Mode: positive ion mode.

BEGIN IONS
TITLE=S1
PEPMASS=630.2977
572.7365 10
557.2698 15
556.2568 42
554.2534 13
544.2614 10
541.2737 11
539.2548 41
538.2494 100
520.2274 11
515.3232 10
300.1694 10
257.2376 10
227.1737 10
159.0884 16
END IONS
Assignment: Unassigned. Elutes at 6.8 min.

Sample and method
Source: Mus musculus
Instrument: maXis
Preparation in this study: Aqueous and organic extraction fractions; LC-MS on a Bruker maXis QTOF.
Sample metadata: extract: aqueous
Data set: Mouse dataset
